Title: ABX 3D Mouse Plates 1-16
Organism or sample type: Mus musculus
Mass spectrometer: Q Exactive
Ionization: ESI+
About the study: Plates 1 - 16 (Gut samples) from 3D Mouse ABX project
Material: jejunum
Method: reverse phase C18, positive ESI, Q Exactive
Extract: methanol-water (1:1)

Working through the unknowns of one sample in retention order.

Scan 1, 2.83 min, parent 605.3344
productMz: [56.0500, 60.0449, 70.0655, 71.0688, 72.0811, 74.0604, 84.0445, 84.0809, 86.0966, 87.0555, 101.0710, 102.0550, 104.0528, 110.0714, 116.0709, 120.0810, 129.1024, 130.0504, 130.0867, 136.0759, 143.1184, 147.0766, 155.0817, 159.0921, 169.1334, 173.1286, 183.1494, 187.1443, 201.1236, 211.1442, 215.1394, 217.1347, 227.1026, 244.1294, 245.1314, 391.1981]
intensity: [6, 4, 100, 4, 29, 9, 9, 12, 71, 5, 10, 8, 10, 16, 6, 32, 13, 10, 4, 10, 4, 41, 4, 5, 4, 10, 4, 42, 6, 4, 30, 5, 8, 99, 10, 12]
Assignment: Small ions: 147.0766 C5H11N2O3+, 136.0759 C8H10NO+, 120.0810 C8H10N+, 110.0714 C5H8N3+, 86.0966 C5H12N+, 84.0809 C5H10N+, 72.0811 C4H10N+, 70.0655 C4H8N+. Often a marker: 120.0810 (phenylalanine immonium), 110.0714 (histidine immonium), 86.0966 (leucine or isoleucine immonium); isomers are possible.

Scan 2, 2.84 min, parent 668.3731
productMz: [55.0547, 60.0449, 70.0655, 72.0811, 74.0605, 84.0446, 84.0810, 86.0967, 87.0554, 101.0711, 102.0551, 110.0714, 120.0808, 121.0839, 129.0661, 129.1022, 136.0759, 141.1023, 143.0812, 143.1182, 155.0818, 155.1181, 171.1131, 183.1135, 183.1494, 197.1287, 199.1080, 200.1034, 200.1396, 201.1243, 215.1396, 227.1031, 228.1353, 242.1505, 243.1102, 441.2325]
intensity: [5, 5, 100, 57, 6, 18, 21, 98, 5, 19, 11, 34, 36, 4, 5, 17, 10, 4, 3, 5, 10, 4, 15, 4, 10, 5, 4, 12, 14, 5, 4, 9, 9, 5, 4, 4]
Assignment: Small ions: 120.0808 C8H10N+, 110.0714 C5H8N3+, 101.0711 C4H9N2O+, 86.0967 C5H12N+, 84.0810 C5H10N+, 84.0446 C4H6NO+, 72.0811 C4H10N+, 70.0655 C4H8N+. Often a marker: 120.0808 (phenylalanine immonium), 110.0714 (histidine immonium), 86.0967 (leucine or isoleucine immonium); isomers are possible.

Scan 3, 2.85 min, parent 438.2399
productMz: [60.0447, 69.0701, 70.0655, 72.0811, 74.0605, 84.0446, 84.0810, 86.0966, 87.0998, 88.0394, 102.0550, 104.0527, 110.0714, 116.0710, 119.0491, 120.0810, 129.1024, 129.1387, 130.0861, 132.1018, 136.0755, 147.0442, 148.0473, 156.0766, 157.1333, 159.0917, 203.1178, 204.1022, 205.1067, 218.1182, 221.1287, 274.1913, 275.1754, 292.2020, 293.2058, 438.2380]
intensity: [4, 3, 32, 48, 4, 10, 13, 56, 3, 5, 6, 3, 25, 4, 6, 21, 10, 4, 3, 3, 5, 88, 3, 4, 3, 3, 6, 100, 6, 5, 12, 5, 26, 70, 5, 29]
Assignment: [M+H]+ of C25H31N3O4; best candidate, uncertain: Dicoumaroyl Spermidine, O=C(C=Cc1ccc(O)cc1)NCCCCNCCCNC(=O)C=Cc1ccc(O)cc1.
Candidates for C25H31N3O4 [M+H]+, with the chance of each: Dicoumaroyl Spermidine, O=C(C=Cc1ccc(O)cc1)NCCCCNCCCNC(=O)C=Cc1ccc(O)cc1: 50%; O=C1CC(c2ccc(O)cc2)NCCCN(C(=O)C=Cc2ccc(O)cc2)CCCCN1: 9%; O=C1CC(c2ccc(O)cc2)NCCCCN(C(=O)C=Cc2ccc(O)cc2)CCCN1 (in silico): 3%; none of these: 38%

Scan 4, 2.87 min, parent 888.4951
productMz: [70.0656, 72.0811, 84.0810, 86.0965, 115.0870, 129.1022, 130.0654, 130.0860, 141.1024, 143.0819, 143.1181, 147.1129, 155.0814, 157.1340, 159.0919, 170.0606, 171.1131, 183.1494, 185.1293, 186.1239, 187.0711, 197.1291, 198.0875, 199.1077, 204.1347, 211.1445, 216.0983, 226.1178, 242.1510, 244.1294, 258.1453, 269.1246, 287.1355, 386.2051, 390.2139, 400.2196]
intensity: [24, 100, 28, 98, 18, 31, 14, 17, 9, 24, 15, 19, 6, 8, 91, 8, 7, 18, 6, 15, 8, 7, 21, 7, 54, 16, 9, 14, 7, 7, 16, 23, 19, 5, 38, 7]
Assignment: Best ion formula, uncertain: C41H66N11O11+.

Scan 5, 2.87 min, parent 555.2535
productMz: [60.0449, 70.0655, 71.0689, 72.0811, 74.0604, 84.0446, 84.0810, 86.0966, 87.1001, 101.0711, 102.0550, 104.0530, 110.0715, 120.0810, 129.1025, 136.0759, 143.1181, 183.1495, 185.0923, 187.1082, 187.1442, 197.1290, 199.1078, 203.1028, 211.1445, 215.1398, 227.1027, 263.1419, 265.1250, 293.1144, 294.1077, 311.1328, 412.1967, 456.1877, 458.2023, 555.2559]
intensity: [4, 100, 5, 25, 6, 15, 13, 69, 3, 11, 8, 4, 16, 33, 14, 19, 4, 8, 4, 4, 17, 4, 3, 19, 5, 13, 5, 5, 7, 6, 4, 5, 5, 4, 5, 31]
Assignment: Small ions: 136.0759 C8H10NO+, 120.0810 C8H10N+, 110.0715 C5H8N3+, 86.0966 C5H12N+, 84.0810 C5H10N+, 84.0446 C4H6NO+, 72.0811 C4H10N+, 70.0655 C4H8N+. Often a marker: 136.0759 (tyrosine immonium), 120.0810 (phenylalanine immonium), 110.0715 (histidine immonium); isomers are possible.

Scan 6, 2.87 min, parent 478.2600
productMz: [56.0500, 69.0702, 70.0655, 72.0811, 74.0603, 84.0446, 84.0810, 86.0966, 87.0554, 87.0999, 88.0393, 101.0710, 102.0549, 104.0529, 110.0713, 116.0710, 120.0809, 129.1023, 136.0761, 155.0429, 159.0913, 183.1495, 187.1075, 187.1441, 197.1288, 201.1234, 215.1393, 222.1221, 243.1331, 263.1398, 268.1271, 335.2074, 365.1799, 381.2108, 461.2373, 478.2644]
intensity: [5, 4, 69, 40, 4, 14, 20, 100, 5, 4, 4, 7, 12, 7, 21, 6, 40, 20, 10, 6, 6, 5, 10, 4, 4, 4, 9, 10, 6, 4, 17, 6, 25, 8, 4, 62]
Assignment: Small ions: 120.0809 C8H10N+, 110.0713 C5H8N3+, 102.0549 C4H8NO2+, 86.0966 C5H12N+, 84.0810 C5H10N+, 84.0446 C4H6NO+, 72.0811 C4H10N+, 70.0655 C4H8N+. Often a marker: 120.0809 (phenylalanine immonium), 110.0713 (histidine immonium), 86.0966 (leucine or isoleucine immonium); isomers are possible.

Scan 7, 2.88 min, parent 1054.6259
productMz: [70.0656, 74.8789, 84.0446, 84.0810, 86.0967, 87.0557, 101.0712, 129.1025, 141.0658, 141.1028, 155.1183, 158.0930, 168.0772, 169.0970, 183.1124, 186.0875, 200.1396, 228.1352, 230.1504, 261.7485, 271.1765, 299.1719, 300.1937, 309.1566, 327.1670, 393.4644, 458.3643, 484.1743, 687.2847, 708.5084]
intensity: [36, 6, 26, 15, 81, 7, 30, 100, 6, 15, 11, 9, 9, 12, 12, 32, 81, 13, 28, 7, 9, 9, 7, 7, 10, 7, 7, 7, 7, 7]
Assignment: Small ions: 168.0772 C7H10N3O2+, 155.1183 C8H15N2O+, 141.1028 C7H13N2O+, 101.0712 C4H9N2O+, 86.0967 C5H12N+, 84.0810 C5H10N+, 84.0446 C4H6NO+, 70.0656 C4H8N+. Often a marker: 86.0967 (leucine or isoleucine immonium), 84.0810 (lysine or pipecolate immonium), 84.0446 (glutamate or glutamine fragment); isomers are possible.

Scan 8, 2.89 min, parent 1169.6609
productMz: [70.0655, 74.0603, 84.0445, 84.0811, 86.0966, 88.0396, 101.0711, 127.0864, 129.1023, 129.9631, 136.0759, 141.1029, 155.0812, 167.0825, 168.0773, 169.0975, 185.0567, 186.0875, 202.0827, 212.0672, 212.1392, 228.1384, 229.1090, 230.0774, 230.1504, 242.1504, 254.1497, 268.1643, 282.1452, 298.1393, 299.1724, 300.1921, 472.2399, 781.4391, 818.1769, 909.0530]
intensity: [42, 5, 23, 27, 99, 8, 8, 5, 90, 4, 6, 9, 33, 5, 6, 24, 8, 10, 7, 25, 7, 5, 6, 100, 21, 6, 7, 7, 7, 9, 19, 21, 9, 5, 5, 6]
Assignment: Best ion formula, uncertain: C52H94N10NaO18+. Another ion of the same compound would help confirm this.
